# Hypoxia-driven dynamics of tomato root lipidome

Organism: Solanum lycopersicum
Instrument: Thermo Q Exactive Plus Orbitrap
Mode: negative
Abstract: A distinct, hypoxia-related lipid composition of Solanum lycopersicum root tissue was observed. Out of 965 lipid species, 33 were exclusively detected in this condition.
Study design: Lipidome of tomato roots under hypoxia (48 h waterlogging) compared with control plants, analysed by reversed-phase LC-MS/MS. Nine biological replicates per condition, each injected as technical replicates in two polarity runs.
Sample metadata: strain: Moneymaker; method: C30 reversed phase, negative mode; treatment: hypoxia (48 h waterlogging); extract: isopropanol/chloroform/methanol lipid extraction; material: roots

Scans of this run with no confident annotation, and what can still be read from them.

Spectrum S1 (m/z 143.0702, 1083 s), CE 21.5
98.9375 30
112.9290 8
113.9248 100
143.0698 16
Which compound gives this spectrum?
Reads as inorganic or metal-containing ion. This scan alone may not settle the call. The spectrum may be mixed.

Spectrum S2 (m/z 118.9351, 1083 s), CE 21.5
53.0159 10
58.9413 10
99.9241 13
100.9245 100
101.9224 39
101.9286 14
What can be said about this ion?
Reads as inorganic or metal-containing ion. The spectrum may be mixed.

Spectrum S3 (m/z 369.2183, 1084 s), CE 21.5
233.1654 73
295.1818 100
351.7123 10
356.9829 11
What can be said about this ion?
Ion formula probably C22H29N2O3-.
Fragment ions: 295.1818: C19H23N2O- loss of C3H6O2 | 233.1654: C14H21N2O-

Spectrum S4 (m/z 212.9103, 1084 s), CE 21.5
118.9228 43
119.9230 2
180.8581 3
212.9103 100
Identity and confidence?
Reads as inorganic or metal-containing ion.

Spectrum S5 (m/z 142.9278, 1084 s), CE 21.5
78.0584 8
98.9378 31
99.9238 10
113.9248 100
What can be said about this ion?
Reads as inorganic or metal-containing ion.

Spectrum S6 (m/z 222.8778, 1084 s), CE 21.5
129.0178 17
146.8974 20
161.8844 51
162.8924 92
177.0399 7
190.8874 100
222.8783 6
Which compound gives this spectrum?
Reads as inorganic or metal-containing ion.

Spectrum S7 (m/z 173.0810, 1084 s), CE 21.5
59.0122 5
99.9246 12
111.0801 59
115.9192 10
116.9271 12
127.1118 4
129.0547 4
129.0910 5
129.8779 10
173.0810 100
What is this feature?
Reads as inorganic or metal-containing ion. This scan alone may not settle the call.

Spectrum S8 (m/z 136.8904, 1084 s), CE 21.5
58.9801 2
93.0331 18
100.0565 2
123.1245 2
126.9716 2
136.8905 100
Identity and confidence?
Reads as inorganic or metal-containing ion. This scan alone may not settle the call. The spectrum may be mixed.

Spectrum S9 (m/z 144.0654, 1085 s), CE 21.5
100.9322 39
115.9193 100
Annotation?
Reads as inorganic or metal-containing ion.

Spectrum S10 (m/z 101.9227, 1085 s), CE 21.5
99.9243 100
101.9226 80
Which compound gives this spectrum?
Reads as inorganic or metal-containing ion. This scan alone may not settle the call. The spectrum may be mixed.

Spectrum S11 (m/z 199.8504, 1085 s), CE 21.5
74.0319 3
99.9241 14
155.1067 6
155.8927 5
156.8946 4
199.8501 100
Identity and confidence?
Reads as inorganic or metal-containing ion.

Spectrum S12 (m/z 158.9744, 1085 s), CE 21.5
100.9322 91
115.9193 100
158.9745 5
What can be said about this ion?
Reads as inorganic or metal-containing ion.

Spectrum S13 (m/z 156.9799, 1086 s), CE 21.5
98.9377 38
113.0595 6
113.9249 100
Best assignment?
Reads as inorganic or metal-containing ion.

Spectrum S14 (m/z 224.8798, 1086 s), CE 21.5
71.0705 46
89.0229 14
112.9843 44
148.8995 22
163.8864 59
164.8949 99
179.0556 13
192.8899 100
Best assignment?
Reads as inorganic or metal-containing ion.

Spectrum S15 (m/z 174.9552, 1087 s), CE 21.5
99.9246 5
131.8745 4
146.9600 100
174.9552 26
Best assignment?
Reads as inorganic or metal-containing ion.
